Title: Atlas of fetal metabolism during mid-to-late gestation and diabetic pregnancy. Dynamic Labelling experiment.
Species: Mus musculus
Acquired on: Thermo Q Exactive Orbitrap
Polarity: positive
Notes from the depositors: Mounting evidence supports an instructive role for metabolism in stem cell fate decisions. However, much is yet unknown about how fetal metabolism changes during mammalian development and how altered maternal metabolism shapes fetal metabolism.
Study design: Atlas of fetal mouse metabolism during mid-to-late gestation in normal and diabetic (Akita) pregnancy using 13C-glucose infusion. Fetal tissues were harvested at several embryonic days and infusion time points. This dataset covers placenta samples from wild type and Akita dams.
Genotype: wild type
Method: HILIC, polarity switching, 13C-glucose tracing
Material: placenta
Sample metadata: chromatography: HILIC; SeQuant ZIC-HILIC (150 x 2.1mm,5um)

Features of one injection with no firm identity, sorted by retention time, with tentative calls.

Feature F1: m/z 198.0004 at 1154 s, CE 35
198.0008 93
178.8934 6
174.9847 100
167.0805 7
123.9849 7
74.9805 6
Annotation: Likely inorganic or metal-containing ion. Confidence 0.65.

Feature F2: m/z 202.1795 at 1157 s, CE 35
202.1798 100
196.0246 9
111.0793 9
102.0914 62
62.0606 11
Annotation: [M+H]+ of C11H23NO2, probably 4-Hydroxy-1-(2-hydroxyethyl)-2,2,6,6-tetramethylpiperidine, CC1(C)CC(O)CC(C)(C)N1CCO. Confidence 0.77.
Peak assignments: 202.1798 precursor; 102.0914 C5H12NO+; 62.0606 C2H8NO+
Possible structures for C11H23NO2 [M+H]+ (probability): 4-Hydroxy-1-(2-hydroxyethyl)-2,2,6,6-tetramethylpiperidine, CC1(C)CC(O)CC(C)(C)N1CCO 77%; other 23%

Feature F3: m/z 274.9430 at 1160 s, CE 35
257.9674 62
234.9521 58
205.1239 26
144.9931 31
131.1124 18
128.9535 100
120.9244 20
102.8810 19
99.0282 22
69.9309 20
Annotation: Likely inorganic or metal-containing ion. Confidence 0.65.

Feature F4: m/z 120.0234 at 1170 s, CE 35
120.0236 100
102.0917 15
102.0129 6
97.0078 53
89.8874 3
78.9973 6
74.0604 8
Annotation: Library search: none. No formula scored well. Mass differences fit H2O to 102.0129.

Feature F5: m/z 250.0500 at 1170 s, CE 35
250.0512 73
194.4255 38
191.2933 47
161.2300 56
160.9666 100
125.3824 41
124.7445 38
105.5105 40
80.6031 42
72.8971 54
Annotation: Ion formula C7H17KNO4S+; adduct and structure open. Another ion of the same compound would help confirm this. Some main peaks are unassigned, so the spectrum may be mixed.

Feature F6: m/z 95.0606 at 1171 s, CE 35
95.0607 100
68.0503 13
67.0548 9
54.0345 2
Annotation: Likely formula C5H6N2 ([M+H]+, ion C5H7N2+). Confidence 0.75.
Peak assignments: 95.0607 precursor; 68.0503 C4H6N+ loss of HCN; 54.0345 C3H4N+ loss of C2H3N
Possible structures for C5H6N2 [M+H]+ (probability): 2-methylpyrazine, Cc1cnccn1 18%; 1-Vinylimidazole, C=Cn1ccnc1 7%; other 75%

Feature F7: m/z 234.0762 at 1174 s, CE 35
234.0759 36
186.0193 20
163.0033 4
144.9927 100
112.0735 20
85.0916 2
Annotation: [M+Na]+ of C7H17NO4S; best candidate, uncertain: C[N+](C)(CCO)CCCS(=O)(=O)[O-]. Confidence 0.53.
Peak assignments: 234.0759 precursor; 144.9927 C3H6NaO3S+ loss of C4H11NO; 112.0735 C4H11NNaO+
Possible structures for C7H17NO4S [M+Na]+ (probability): C[N+](C)(CCO)CCCS(=O)(=O)[O-] 53%; other 47%

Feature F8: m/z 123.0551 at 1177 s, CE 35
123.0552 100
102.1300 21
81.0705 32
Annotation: Ion formula C6H7N2O+; adduct and structure open. This scan alone may not settle the call. The spectrum may be mixed.

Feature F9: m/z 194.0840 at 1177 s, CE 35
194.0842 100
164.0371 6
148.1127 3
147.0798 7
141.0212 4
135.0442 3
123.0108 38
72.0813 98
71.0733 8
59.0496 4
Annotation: Best ion formula, uncertain: C7H16NO3S+. Confidence 0.77.
Peak assignments: 194.0842 precursor; 164.0371 C5H10NO3S+ loss of C2H6; 123.0108 C3H7O3S+ loss of C4H9N; 72.0813 C4H10N+

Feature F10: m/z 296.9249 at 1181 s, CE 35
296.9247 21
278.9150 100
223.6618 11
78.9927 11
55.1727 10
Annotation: Best ion formula, uncertain: C5H7NaO7PS2+. This scan alone may not settle the call. Confidence 0.70.
Peak assignments: 296.9247 precursor; 278.9150 C5H5NaO6PS2+ loss of H2O

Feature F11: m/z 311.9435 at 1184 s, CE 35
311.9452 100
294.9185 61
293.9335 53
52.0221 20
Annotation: Likely inorganic or metal-containing ion. This scan alone may not settle the call. Confidence 0.78.

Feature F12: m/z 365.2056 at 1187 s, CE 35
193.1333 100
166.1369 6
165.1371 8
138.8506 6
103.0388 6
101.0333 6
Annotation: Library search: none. Formula candidates: C19H29N2O5+ (55% of fragment height). Small ions: 103.0388 C4H7O3+.

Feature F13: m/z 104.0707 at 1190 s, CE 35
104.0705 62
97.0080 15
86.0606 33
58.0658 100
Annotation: Best ion formula, uncertain: C4H10NO2+. Confidence 0.88.
Peak assignments: 104.0705 precursor; 86.0606 C4H8NO+ loss of H2O; 58.0658 C3H8N+ loss of CH2O2
Possible structures for C4H9NO2 [M+H]+ (probability): 2-(dimethylamino)-2-hydroxyacetaldehyde, CN(C)C(O)C=O 23%; Dimethylglycine, CN(C)CC(=O)O 8%; other 69%

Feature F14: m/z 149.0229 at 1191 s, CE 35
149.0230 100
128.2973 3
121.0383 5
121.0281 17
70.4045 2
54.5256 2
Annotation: Ion formula C8H5O3+; adduct and structure open. Confidence 1.00.
Peak assignments: 149.0230 precursor; 121.0281 C7H5O2+ loss of CO

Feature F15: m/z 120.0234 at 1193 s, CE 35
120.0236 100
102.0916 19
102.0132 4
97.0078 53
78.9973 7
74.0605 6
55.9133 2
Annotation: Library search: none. No formula scored well.

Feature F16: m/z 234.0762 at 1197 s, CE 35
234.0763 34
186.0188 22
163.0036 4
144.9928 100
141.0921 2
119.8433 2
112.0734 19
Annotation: [M+Na]+ of C7H17NO4S; best candidate, uncertain: C[N+](C)(CCO)CCCS(=O)(=O)[O-]. Confidence 0.53.
Peak assignments: 234.0763 precursor; 144.9928 C3H6NaO3S+ loss of C4H11NO; 112.0734 C4H11NNaO+
Possible structures for C7H17NO4S [M+Na]+ (probability): C[N+](C)(CCO)CCCS(=O)(=O)[O-] 53%; other 47%

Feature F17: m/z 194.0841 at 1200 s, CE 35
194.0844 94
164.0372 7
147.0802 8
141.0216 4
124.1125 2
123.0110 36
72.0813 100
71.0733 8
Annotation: Best ion formula, uncertain: C7H16NO3S+. Confidence 0.77.
Peak assignments: 194.0844 precursor; 164.0372 C5H10NO3S+ loss of C2H6; 123.0110 C3H7O3S+ loss of C4H9N; 72.0813 C4H10N+

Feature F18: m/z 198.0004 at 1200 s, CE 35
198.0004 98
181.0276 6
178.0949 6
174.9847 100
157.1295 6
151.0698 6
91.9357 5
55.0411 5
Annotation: Likely inorganic or metal-containing ion. This scan alone may not settle the call. Confidence 0.78.

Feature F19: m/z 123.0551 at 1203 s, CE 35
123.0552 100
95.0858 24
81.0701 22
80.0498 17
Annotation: Ion formula C6H7N2O+; adduct and structure open. This scan alone may not settle the call. The spectrum may be mixed.

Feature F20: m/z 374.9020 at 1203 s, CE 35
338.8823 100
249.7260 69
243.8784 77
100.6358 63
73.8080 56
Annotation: Likely inorganic or metal-containing ion. This scan alone may not settle the call. Confidence 0.78.

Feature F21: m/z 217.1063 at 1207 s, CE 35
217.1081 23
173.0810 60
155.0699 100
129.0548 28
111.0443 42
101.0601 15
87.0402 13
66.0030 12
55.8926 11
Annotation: Tentatively Lactone G (AA-DEG), O=C1CCCCC(=O)OCCOCCO1 or a related isomer (C10H16O5, [M+H]+). Confidence 0.60.
Peak assignments: 217.1081 precursor; 173.0810 C8H13O4+ loss of C2H4O; 155.0699 C8H11O3+ loss of C2H6O2; 129.0548 C6H9O3+ loss of C4H8O2; 111.0443 C6H7O2+; 101.0601 C5H9O2+
Possible structures for C10H16O5 [M+H]+ (probability): Lactone G (AA-DEG), O=C1CCCCC(=O)OCCOCCO1 30%; other 70%

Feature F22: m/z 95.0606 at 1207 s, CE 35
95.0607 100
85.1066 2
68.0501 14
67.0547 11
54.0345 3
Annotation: Likely formula C5H6N2 ([M+H]+, ion C5H7N2+). Confidence 0.75.
Peak assignments: 95.0607 precursor; 68.0501 C4H6N+ loss of HCN; 54.0345 C3H4N+ loss of C2H3N
Possible structures for C5H6N2 [M+H]+ (probability): 2-methylpyrazine, Cc1cnccn1 18%; 1-Vinylimidazole, C=Cn1ccnc1 7%; other 75%

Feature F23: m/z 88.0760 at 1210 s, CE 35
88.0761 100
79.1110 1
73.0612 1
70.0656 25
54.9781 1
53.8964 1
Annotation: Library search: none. Formula candidates: C4H10NO+ (53% of fragment height). The first would be C4H9NO as [M+H]+. Mass differences fit H2O to 70.0656. Small ions: 70.0656 C4H8N+. Commonly read as 70.0656 (proline immonium), though other structures fit.

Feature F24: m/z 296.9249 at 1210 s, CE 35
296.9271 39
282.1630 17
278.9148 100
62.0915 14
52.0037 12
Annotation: Best ion formula, uncertain: C5H7NaO7PS2+. This scan alone may not settle the call. Confidence 0.82.
Peak assignments: 296.9271 precursor; 278.9148 C5H5NaO6PS2+ loss of H2O

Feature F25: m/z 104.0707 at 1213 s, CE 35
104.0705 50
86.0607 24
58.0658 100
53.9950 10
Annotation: Best ion formula, uncertain: C4H10NO2+. Confidence 0.82.
Peak assignments: 104.0705 precursor; 86.0607 C4H8NO+ loss of H2O; 58.0658 C3H8N+ loss of CH2O2
Possible structures for C4H9NO2 [M+H]+ (probability): 2-(dimethylamino)-2-hydroxyacetaldehyde, CN(C)C(O)C=O 8%; Dimethylglycine, CN(C)CC(=O)O 8%; N-methyl-2-oxopropan-1-amine oxide, CC(=O)C[NH+](C)[O-] 6%; N-Ethylglycine, CCNCC(=O)O 4%; 1-amino-3-hydroxybutan-2-one, CC(O)C(=O)CN (in silico) 3%; other 71%

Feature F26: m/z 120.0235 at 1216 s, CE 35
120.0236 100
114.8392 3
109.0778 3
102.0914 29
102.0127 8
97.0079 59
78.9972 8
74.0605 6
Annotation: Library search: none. No formula scored well. Mass differences fit H2O to 102.0127.

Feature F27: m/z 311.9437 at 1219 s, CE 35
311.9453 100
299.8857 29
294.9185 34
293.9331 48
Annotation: Likely inorganic or metal-containing ion. This scan alone may not settle the call. Confidence 0.78.

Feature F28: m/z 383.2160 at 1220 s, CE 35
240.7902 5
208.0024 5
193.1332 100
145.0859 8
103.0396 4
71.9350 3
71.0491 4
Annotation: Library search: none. Formula candidates: C19H31N2O6+ (83% of fragment height). The first would be C19H30N2O6 as [M+H]+. Assuming C19H31N2O6+: fragments: 193.1332 C11H17N2O+, 145.0859 C7H13O3+, 103.0396 C4H7O3+, 71.0491 C4H7O+.

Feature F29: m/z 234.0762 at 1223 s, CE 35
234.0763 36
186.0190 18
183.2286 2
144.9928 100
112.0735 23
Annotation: [M+Na]+ of C7H17NO4S; best candidate, uncertain: C[N+](C)(CCO)CCCS(=O)(=O)[O-]. Confidence 0.53.
Peak assignments: 234.0763 precursor; 144.9928 C3H6NaO3S+ loss of C4H11NO; 112.0735 C4H11NNaO+
Possible structures for C7H17NO4S [M+Na]+ (probability): C[N+](C)(CCO)CCCS(=O)(=O)[O-] 53%; other 47%

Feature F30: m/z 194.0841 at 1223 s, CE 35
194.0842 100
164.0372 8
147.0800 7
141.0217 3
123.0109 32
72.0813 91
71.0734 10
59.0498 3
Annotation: Best ion formula, uncertain: C7H16NO3S+. Confidence 0.77.
Peak assignments: 194.0842 precursor; 164.0372 C5H10NO3S+ loss of C2H6; 123.0109 C3H7O3S+ loss of C4H9N; 72.0813 C4H10N+

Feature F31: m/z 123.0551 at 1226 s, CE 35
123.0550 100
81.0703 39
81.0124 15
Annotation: Ion formula C6H7N2O+; adduct and structure open. This scan alone may not settle the call. The spectrum may be mixed.

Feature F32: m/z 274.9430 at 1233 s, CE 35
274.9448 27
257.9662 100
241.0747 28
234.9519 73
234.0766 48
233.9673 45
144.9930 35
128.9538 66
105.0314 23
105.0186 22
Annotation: Likely inorganic or metal-containing ion. Confidence 0.80.

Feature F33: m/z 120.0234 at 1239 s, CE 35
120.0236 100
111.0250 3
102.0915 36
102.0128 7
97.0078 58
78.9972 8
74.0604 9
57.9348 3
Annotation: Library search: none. No formula scored well. Mass differences fit H2O to 102.0128.

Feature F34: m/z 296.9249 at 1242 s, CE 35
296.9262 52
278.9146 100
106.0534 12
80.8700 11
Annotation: Best ion formula, uncertain: C5H7NaO7PS2+. This scan alone may not settle the call. Confidence 0.82.
Peak assignments: 296.9262 precursor; 278.9146 C5H5NaO6PS2+ loss of H2O
